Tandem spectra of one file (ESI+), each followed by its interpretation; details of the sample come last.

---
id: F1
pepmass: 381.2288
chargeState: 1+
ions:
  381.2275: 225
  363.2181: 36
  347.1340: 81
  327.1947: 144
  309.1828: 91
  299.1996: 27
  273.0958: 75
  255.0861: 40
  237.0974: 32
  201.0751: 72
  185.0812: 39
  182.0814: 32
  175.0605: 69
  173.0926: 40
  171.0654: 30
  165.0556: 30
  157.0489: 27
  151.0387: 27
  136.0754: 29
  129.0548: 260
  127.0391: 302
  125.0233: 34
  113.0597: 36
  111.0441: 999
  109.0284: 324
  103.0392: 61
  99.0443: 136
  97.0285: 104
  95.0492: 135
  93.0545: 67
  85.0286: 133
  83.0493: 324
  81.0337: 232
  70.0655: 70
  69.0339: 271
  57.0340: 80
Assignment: Tentative composition C21H33O6+. Retention 45 s.
Peaks:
- 57.0340: C3H5O+
- 69.0339: C4H5O+
- 81.0337: C5H5O+
- 83.0493: C5H7O+
- 85.0286: C4H5O2+
- 93.0545: C3H9O3+
- 95.0492: C6H7O+
- 97.0285: C5H5O2+
- 99.0443: C5H7O2+
- 103.0392: C4H7O3+
- 109.0284: C6H5O2+
- 111.0441: C6H7O2+
- 127.0391: C6H7O3+
- 129.0548: C6H9O3+
- 175.0605: C7H11O5+
- 201.0751: C9H13O5+
- 327.1947: C21H27O3+
- 381.2275: precursor

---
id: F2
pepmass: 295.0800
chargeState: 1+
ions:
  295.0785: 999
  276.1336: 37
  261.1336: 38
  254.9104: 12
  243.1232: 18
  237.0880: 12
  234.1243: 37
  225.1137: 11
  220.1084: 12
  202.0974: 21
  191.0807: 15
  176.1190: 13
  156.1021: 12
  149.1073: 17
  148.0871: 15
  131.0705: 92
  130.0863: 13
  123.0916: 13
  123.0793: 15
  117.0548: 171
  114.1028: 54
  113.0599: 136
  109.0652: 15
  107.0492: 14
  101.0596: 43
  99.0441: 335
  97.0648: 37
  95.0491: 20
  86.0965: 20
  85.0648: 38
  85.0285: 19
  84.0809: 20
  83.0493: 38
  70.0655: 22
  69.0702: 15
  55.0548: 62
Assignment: Fragments with one fitting formula: 131.0705 C6H11O3+, 117.0548 C5H9O3+, 113.0599 C6H9O2+, 86.0965 C5H12N+, 85.0285 C4H5O2+, 84.0809 C5H10N+, 83.0493 C5H7O+, 70.0655 C4H8N+, 55.0548 C4H7+. No confident formula. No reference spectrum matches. Retention 46 s.

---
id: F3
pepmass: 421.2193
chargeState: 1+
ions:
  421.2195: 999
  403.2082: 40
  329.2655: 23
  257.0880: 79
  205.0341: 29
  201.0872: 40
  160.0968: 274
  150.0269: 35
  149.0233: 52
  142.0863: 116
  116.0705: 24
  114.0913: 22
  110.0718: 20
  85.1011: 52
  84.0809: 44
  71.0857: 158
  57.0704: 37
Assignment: Losses from the precursor: H2O to 403.2082. Fragments with one fitting formula: 116.0705 C5H10NO2+, 85.1011 C6H13+, 84.0809 C5H10N+, 71.0857 C5H11+, 57.0704 C4H9+. Possible markers: 84.0809 (lysine or pipecolate immonium). Formula candidates: C18H33N2O9+ 0.25. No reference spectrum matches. Retention 44 s.

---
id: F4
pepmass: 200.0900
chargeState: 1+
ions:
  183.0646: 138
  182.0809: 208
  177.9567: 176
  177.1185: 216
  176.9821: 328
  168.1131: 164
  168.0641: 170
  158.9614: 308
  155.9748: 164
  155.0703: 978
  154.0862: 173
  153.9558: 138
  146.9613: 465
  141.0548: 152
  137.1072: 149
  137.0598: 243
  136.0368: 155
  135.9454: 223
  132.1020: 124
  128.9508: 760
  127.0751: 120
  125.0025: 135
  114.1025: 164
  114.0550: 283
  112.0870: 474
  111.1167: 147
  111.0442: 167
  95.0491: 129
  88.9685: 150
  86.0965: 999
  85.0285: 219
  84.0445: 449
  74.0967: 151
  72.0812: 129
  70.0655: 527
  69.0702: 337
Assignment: Tentative composition C9H14NO4+. Retention 45 s.
Peaks:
- 69.0702: C5H9+
- 70.0655: C4H8N+
- 72.0812: C4H10N+
- 84.0445: C4H6NO+
- 85.0285: C4H5O2+
- 86.0965: C5H12N+
- 95.0491: C6H7O+
- 111.0442: C6H7O2+
- 114.0550: C5H8NO2+
- 127.0751: C7H11O2+
- 137.0598: C8H9O2+
- 141.0548: C7H9O3+
- 154.0862: C8H12NO2+
- 155.0703: C8H11O3+
- 182.0809: C9H12NO3+
- 183.0646: C9H11O4+

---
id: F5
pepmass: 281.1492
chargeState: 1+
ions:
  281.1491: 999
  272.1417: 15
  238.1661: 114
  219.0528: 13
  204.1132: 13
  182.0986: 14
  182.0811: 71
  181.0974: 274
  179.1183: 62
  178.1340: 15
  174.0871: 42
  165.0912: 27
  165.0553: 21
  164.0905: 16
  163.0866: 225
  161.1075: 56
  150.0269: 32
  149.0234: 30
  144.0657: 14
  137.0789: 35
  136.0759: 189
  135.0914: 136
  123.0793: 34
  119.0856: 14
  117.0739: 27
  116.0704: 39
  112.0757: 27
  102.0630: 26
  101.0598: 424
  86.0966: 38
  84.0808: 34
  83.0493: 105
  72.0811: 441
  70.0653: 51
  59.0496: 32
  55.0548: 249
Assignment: C14H21N2O4+; most likely C14H20N2O4 as [M+H]+. No structure assigned. A better scan would help confirm this. Retention 45 s.
Peaks:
- 55.0548: C4H7+
- 59.0496: C3H7O+
- 70.0653: C4H8N+
- 72.0811: C4H10N+
- 83.0493: C5H7O+
- 84.0808: C5H10N+
- 86.0966: C5H12N+
- 101.0598: C5H9O2+
- 112.0757: C6H10NO+
- 116.0704: C5H10NO2+
- 135.0914: C8H11N2+
- 136.0759: C8H10NO+
- 149.0234: C8H5O3+
- 161.1075: C10H13N2+
- 163.0866: C9H11N2O+
- 165.0553: C9H9O3+
- 179.1183: C10H15N2O+
- 181.0974: C9H13N2O2+
- 182.0811: C9H12NO3+
- 281.1491: precursor
Chance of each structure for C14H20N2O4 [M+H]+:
- Val-Tyr, CC(C)C(N)C(=O)NC(Cc1ccc(O)cc1)C(=O)O, p=0.11
- CCCC(N)C(=O)NC(Cc1ccc(O)cc1)C(=O)O, p=0.04
- something else, p=0.85

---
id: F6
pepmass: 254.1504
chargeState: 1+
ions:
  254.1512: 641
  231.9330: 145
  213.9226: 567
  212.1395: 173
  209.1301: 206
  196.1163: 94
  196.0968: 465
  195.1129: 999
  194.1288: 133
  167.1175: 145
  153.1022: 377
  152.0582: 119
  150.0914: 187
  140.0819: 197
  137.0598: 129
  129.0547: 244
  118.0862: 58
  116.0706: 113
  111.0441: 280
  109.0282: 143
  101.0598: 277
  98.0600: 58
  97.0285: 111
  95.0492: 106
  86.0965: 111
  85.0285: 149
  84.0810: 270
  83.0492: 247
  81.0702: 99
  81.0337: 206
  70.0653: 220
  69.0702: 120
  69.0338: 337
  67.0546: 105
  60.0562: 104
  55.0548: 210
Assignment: Tentative composition C12H20N3O3+. A better scan would help confirm this. Retention 45 s.
Peaks:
- 55.0548: C4H7+
- 67.0546: C5H7+
- 69.0338: C4H5O+
- 69.0702: C5H9+
- 70.0653: C4H8N+
- 81.0337: C5H5O+
- 81.0702: C6H9+
- 83.0492: C5H7O+
- 84.0810: C5H10N+
- 85.0285: C4H5O2+
- 86.0965: C5H12N+
- 95.0492: C6H7O+
- 97.0285: C5H5O2+
- 98.0600: C5H8NO+
- 101.0598: C5H9O2+
- 109.0282: C6H5O2+
- 111.0441: C6H7O2+
- 116.0706: C5H10NO2+
- 118.0862: C5H12NO2+
- 129.0547: C6H9O3+
- 137.0598: C8H9O2+
- 140.0819: C6H10N3O+
- 150.0914: C9H12NO+
- 152.0582: C7H8N2O2+•
- 153.1022: C8H13N2O+
- 167.1175: C9H15N2O+
- 194.1288: C10H16N3O+
- 195.1129: C10H15N2O2+
- 196.0968: C10H14NO3+
- 212.1395: C10H18N3O2+
- 254.1512: precursor

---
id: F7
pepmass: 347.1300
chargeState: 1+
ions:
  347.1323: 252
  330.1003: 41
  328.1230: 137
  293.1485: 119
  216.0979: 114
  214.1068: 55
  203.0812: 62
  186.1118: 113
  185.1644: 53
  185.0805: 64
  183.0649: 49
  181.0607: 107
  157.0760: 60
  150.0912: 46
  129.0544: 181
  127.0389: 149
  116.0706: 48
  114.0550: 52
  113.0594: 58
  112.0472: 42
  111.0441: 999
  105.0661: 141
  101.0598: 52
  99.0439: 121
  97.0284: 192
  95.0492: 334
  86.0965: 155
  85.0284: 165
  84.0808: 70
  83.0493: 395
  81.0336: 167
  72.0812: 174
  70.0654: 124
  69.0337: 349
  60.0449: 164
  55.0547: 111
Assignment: Fragments with one fitting formula: 157.0760 C10H9N2+, 114.0550 C5H8NO2+, 101.0598 C5H9O2+, 95.0492 C6H7O+, 86.0965 C5H12N+, 85.0284 C4H5O2+, 84.0808 C5H10N+, 83.0493 C5H7O+, 81.0336 C5H5O+, 72.0812 C4H10N+, 70.0654 C4H8N+, 69.0337 C4H5O+, 60.0449 C2H6NO+, 55.0547 C4H7+. Possible markers: 86.0965 (leucine or isoleucine immonium). No confident formula. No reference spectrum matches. Retention 44 s.

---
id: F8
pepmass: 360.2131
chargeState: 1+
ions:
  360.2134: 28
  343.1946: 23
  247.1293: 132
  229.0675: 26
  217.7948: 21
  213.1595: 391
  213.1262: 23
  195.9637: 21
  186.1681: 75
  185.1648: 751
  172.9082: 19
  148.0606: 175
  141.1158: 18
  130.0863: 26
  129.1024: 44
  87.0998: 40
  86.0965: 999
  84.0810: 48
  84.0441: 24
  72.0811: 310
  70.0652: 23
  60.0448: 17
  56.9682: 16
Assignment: [M+H]+ of C16H29N3O6; a weak lead is Ile-Val-Glu, CCC(C)C(N)C(=O)NC(C(=O)NC(CCC(=O)O)C(=O)O)C(C)C or something close to it. Likely class: Polypeptides. Retention 47 s.
Peaks:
- 72.0811: C4H10N+
- 84.0810: C5H10N+
- 86.0965: C5H12N+
- 129.1024: C6H13N2O+
- 148.0606: C5H10NO4+
- 185.1648: C10H21N2O+
- 213.1595: C11H21N2O2+
- 247.1293: C10H19N2O5+
- 360.2134: precursor
Chance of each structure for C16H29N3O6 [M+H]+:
- Leu-Val-Glu, CC(C)CC(N)C(=O)NC(C(=O)NC(CCC(=O)O)C(=O)O)C(C)C, p=0.18
- Ile-Val-Glu, CCC(C)C(N)C(=O)NC(C(=O)NC(CCC(=O)O)C(=O)O)C(C)C, p=0.09
- Val-Leu-Glu, CC(C)CC(NC(=O)C(N)C(C)C)C(=O)NC(CCC(=O)O)C(=O)O, p=0.04
- something else, p=0.69

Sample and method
Organism: Rattus norvegicus
Mass spectrometer: Q Exactive
Material: feces
Dataset: ONR RatStudy
